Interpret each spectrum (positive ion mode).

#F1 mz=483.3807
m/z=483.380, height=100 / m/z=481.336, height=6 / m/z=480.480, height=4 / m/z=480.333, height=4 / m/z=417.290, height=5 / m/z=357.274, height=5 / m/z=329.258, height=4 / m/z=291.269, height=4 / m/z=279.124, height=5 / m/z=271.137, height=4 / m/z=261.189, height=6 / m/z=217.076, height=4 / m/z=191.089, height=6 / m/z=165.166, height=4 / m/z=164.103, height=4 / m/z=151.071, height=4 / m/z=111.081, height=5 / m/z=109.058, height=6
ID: Tentative composition C30H52NaO3+. This scan alone may not settle the call. Eluted at 9.6 min.

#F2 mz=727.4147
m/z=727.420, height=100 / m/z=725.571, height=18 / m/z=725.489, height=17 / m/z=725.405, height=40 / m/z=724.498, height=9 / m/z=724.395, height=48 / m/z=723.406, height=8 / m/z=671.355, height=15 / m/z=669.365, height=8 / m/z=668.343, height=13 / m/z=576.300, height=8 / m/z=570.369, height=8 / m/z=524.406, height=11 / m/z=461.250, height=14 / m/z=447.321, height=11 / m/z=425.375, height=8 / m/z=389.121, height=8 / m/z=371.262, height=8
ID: Mass differences fit C4H8 to 671.355, C3H9N to 668.343. Eluted at 9.6 min.

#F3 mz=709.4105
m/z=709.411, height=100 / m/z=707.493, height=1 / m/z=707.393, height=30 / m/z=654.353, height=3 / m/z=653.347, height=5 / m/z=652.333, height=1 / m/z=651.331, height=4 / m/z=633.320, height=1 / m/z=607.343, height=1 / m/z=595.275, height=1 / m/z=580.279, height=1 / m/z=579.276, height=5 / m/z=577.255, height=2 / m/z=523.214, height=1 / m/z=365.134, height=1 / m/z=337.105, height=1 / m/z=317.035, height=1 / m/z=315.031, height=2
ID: Mass differences fit C4H8 to 653.347. Formula candidates: C33H61N2O14+ (78% of fragment height). Eluted at 9.7 min.

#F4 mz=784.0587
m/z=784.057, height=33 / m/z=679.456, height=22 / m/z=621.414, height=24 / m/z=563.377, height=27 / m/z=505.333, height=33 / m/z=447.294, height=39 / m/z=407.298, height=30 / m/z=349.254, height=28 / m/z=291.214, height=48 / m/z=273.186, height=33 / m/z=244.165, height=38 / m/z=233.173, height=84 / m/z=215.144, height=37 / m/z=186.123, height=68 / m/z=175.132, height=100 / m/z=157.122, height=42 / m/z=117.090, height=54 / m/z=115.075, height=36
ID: By mass alone: 157.122 C9H17O2+, 115.075 C6H11O2+. Eluted at 9.7 min.

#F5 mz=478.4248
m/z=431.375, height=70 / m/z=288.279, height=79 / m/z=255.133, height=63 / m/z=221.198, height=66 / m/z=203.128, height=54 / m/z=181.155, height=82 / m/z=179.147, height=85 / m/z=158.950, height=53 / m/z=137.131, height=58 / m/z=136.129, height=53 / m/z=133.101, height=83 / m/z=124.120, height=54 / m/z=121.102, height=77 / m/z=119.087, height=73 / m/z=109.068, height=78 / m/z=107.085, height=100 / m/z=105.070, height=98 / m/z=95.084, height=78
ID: Tentative composition C30H56NO3+. Eluted at 9.7 min.

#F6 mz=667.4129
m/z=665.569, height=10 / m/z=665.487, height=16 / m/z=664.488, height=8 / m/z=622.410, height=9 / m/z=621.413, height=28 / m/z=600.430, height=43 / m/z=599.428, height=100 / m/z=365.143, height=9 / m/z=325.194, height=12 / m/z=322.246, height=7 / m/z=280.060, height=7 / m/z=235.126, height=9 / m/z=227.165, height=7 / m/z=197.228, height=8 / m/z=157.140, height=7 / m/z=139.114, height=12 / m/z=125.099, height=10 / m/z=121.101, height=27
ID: Tentative composition C38H60NaO8+. This scan alone may not settle the call. Eluted at 9.8 min.
Fragment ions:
- 121.101 = C9H13+
- 325.194 = C25H25+
- 621.413 = C37H58NaO6+ (CH2O2 lost)

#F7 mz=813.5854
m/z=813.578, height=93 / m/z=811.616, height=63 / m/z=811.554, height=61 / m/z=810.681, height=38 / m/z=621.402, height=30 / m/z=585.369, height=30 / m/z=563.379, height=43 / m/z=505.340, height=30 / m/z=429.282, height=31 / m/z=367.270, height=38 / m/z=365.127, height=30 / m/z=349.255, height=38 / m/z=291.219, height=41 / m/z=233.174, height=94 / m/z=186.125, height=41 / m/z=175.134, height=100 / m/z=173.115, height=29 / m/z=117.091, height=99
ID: By mass alone: 117.091 C6H13O2+. Eluted at 9.8 min.

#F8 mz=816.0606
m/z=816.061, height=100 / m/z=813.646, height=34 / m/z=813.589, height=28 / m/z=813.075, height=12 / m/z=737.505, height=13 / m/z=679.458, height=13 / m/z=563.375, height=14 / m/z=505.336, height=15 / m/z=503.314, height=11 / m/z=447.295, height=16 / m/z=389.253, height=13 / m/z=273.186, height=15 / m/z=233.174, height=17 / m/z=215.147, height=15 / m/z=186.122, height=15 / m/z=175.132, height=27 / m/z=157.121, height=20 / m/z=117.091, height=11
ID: By mass alone: 117.091 C6H13O2+. Eluted at 9.9 min.

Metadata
Species: Homo sapiens
Acquired on: maXis
Study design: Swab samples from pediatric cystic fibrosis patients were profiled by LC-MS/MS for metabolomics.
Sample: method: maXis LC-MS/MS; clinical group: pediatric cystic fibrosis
Study: Pediatric CF samples
MassIVE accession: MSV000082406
